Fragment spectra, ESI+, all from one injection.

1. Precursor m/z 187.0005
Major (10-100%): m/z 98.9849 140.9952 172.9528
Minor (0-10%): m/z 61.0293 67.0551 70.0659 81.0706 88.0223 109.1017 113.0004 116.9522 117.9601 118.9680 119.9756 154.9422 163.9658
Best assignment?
Neutral losses: CH2O2 to 140.9952. Main product ions: 140.9952 C2H6O5P+, 98.9849 H4O4P+. Tentatively 3-phosphoglyceric acid, O=C(O)C(O)COP(=O)(O)O (C3H7O7P, [M+H]+). Likely class: Organooxygen compounds. Confidence 0.57. It comes off at 0.4 min.
Ranked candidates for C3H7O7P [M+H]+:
  0.57 3-phosphoglyceric acid, O=C(O)C(O)COP(=O)(O)O
  0.15 2-phosphoglyceric acid, O=C(O)C(CO)OP(=O)(O)O
  0.28 none of these

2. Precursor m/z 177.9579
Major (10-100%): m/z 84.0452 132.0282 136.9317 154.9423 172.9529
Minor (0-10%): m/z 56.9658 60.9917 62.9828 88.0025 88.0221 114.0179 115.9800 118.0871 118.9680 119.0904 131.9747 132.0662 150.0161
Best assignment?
Reads as inorganic or metal-containing ion. This scan alone may not settle the call. Confidence 0.78. It comes off at 0.4 min.

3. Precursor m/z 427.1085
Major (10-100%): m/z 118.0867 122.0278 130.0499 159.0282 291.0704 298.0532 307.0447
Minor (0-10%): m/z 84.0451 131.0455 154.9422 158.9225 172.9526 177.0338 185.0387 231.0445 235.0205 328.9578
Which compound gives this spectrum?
Fragments with one fitting formula: 130.0499 C5H8NO3+, 118.0867 C5H12NO2+, 84.0451 C4H6NO+. No confident formula. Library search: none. It comes off at 0.5 min.

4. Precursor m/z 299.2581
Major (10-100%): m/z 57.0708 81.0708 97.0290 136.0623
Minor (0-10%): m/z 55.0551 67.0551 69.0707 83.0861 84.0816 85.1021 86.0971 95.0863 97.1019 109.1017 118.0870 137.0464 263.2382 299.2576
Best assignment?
Fragment formulas: 97.0290 C5H5O2+, 81.0708 C6H9+, 69.0707 C5H9+, 57.0708 C4H9+. Ion formula C18H35O3+; adduct and structure open. Some main peaks are unassigned, so the spectrum may be mixed. It comes off at 0.5 min.

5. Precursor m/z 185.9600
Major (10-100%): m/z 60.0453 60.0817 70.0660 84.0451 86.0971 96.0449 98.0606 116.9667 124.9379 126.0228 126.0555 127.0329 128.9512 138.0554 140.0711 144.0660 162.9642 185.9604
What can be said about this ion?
No confident formula. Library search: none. It comes off at 0.4 min.

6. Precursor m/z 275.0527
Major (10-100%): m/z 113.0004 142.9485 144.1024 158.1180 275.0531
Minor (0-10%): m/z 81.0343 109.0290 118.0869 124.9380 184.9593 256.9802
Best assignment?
Neutral losses: C6H10O5 to 113.0004. Peaks explained: 113.0004 CH6O4P+, 109.0290 C6H5O2+, 81.0343 C5H5O+. Tentatively COP(=O)(O)OC1C(O)C(O)C(O)C(O)C1O (C7H15O9P, [M+H]+). Confidence 0.67. It comes off at 0.4 min.
Ranked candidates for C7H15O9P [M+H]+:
  0.67 COP(=O)(O)OC1C(O)C(O)C(O)C(O)C1O
  0.33 none of these

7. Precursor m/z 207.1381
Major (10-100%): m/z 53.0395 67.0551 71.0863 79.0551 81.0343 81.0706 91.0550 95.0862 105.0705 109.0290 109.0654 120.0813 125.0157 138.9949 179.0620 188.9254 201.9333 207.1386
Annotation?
Fragments with one fitting formula: 109.0290 C6H5O2+, 95.0862 C7H11+, 91.0550 C7H7+, 81.0706 C6H9+, 81.0343 C5H5O+, 79.0551 C6H7+, 67.0551 C5H7+, 53.0395 C4H5+. Often a marker: 91.0550 (benzyl or tropylium); isomers are possible. No confident formula. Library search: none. It comes off at 0.6 min.

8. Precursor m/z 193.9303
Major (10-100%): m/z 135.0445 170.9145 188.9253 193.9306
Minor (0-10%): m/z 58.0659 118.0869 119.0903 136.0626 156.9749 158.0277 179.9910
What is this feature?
Reads as inorganic or metal-containing ion. Confidence 0.80. It comes off at 0.4 min.

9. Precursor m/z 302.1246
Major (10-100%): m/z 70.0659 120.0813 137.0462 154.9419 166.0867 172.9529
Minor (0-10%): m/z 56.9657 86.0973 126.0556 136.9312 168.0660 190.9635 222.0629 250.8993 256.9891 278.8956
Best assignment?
Fragments with one fitting formula: 126.0556 C6H8NO2+, 120.0813 C8H10N+, 86.0973 C5H12N+, 70.0659 C4H8N+. Often a marker: 120.0813 (phenylalanine immonium), 70.0659 (proline immonium); isomers are possible. Candidate ion formulas, none certain: C14H24NO2S2+ (60% of fragment height). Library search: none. It comes off at 0.5 min.

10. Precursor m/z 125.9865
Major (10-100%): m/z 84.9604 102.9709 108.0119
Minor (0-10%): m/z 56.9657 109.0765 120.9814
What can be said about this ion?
Likely calcium adduct ion: CaC3H4NO2+. Confidence 0.65. It comes off at 0.6 min.

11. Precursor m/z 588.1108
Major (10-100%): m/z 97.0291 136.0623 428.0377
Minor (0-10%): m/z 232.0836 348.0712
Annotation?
[M+H]+ of C17H27N5O14P2; probably CCOC1OC(COP(=O)(O)OP(=O)(O)OCC2OC(n3cnc4c(N)ncnc43)C(O)C2O)C(O)C1O or a near isomer. Likely class: Purine nucleotides. Confidence 0.70. It comes off at 0.5 min.
Ranked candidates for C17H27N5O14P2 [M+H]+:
  0.70 CCOC1OC(COP(=O)(O)OP(=O)(O)OCC2OC(n3cnc4c(N)ncnc43)C(O)C2O)C(O)C1O
  0.30 none of these

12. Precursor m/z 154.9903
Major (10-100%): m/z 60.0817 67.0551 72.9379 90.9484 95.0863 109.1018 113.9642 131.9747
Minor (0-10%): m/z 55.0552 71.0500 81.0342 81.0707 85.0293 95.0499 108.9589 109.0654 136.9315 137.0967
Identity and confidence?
Likely iron adduct ion: FeC4H7N2O+. Confidence 0.94. It comes off at 0.5 min.

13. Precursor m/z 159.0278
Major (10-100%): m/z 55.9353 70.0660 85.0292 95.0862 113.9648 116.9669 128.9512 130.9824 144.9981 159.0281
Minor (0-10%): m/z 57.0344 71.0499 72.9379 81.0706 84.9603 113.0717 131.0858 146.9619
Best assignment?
Reads as inorganic or metal-containing ion. This scan alone may not settle the call. Confidence 0.78. It comes off at 0.4 min.

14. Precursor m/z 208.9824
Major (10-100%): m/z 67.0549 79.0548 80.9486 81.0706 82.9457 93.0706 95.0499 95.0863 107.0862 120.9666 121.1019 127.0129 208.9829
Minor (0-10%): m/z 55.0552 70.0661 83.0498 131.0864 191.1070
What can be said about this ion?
No confident formula. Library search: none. It comes off at 0.4 min.

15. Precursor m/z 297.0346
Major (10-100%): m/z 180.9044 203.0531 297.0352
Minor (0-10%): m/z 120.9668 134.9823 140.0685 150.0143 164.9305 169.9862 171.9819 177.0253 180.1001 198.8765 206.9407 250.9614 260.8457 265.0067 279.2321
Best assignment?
Neutral losses: C6H10O5 to 134.9823. Peaks explained: 203.0531 C6H12NaO6+, 134.9823 CH5NaO4P+. Tentative composition C7H15NaO9P+. It comes off at 0.4 min.

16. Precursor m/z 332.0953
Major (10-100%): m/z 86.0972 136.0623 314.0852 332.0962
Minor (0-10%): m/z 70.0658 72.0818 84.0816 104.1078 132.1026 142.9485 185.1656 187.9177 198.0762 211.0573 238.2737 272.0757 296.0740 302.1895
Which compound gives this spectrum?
Neutral losses: C2H4O2 to 272.0757. Fragments: 314.0852 C11H17NNaO8+, 272.0757 C9H15NNaO7+, 86.0972 C5H12N+. [M+Na]+ of C11H19NO9; a weak lead is N-acetylneuraminate, CC(=O)NC1C(O)CC(O)(C(=O)O)OC1C(O)C(O)CO or something close to it. Likely class: Organooxygen compounds. Confidence 0.60. It comes off at 0.4 min.
Ranked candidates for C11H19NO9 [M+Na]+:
  0.26 N-acetylneuraminate, CC(=O)NC1C(O)CC(O)(C(=O)O)OC1C(O)C(O)CO
  0.10 CC(=O)NC(O)(CC(=O)C(=O)O)CC(O)C(O)C(O)CO
  0.07 Aceneuramic acid, CC(=O)NC(C(O)CC(=O)C(=O)O)C(O)C(O)C(O)CO
  0.06 CC(=O)NC1CC(O)(C(=O)O)OC(C(O)C(O)CO)C1O
  0.05 CC(=O)NC1C(O)CC(O)(C(=O)O)OC(C(O)CO)C1O
  0.46 none of these

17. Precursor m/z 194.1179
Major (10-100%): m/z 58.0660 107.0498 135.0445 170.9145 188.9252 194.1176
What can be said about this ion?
Neutral losses: C3H9N to 135.0445. Assigned ions: 135.0445 C8H7O2+, 107.0498 C7H7O+, 58.0660 C3H8N+. [M]+ of C11H16NO2; a weak lead is (4-carboxyphenyl)methyl-trimethylazanium, C[N+](C)(C)Cc1ccc(C(=O)O)cc1 or something close to it. Likely class: Benzene and substituted derivatives. Confidence 0.51. It comes off at 0.5 min.
Ranked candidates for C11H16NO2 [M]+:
  0.46 (4-carboxyphenyl)methyl-trimethylazanium, C[N+](C)(C)Cc1ccc(C(=O)O)cc1
  0.03 (3-carboxyphenyl)methyl-trimethylazanium, C[N+](C)(C)Cc1cccc(C(=O)O)c1
  0.51 none of these

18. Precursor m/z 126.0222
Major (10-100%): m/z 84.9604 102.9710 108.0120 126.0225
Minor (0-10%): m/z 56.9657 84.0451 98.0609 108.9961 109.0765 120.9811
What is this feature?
Neutral losses: H2O to 108.0120. Taurine, NCCS(=O)(=O)O; C2H7NO3S, [M+H]+. No standard was run. It comes off at 0.5 min.

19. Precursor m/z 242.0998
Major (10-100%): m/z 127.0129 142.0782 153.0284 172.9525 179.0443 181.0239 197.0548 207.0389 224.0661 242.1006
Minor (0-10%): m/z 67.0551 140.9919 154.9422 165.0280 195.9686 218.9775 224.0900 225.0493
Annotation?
Neutral losses: H2O to 224.0900. Main product ions: 224.0900 C9H15NNaO4+, 67.0551 C5H7+. Ion formula C9H17NNaO5+; adduct and structure open. Some main peaks are unassigned, so the spectrum may be mixed. It comes off at 0.6 min.

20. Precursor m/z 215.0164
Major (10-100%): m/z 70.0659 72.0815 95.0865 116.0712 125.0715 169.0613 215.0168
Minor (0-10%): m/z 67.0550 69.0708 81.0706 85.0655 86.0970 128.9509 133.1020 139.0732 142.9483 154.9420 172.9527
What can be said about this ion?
No confident formula. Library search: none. It comes off at 0.5 min.

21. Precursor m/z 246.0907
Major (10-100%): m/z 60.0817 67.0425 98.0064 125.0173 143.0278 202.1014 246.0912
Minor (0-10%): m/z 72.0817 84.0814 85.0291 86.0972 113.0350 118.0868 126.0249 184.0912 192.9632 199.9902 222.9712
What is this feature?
Neutral losses: CO2 to 202.1014. Assigned ions: 202.1014 C8H16N3OS+, 143.0278 C5H7N2OS+, 125.0173 C5H5N2S+, 98.0064 C4H4NS+, 85.0291 C4H5O2+, 60.0817 C3H10N+. [M]+ of C9H16N3O3S; a weak lead is C[N+](C)(C)C(Cc1cnc(SO)[nH]1)C(=O)O or something close to it. Likely class: Carboxylic acids and derivatives. Confidence 0.51. It comes off at 0.5 min.
Ranked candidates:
  0.27 C[N+](C)(C)C(C(=O)[O-])C(O)c1c[nH]c(=S)[nH]1 as [M+H]+
  0.21 C[N+](C)(C)C(Cc1cnc(SO)[nH]1)C(=O)O as [M]+
  0.52 none of these

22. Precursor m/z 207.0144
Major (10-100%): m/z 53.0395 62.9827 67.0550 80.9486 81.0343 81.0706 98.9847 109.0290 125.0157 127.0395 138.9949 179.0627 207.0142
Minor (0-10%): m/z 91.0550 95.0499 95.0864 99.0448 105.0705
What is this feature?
Tentative composition C5H9KN2NaO3+. Another ion of the same compound would help confirm this. Confidence 0.59. It comes off at 0.4 min.

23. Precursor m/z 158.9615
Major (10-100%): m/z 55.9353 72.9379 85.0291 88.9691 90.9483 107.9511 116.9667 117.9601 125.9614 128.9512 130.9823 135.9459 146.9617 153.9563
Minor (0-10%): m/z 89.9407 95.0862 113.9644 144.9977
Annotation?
Reads as inorganic or metal-containing ion. Confidence 0.80. It comes off at 0.5 min.

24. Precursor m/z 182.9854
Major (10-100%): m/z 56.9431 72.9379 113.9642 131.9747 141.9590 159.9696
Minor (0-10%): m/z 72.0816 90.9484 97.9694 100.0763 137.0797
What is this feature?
Reads as inorganic or metal-containing ion. Confidence 0.80. It comes off at 0.5 min.

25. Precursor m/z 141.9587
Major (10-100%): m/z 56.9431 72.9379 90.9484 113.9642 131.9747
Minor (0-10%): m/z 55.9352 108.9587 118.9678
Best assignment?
Reads as inorganic or metal-containing ion. Confidence 0.80. It comes off at 0.5 min.

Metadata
Sample origin: Mus musculus
Mass spectrometer: Q Exactive Plus
This injection: latitude and longitude as deposited: 35.19 N, 97.44 W; extract: methanol-water then dichloromethane-methanol; treatment: uninfected control; material: lung tissue; health: healthy; method: C8 reverse phase, positive polarity, ddMS2, Q Exactive Plus
Title: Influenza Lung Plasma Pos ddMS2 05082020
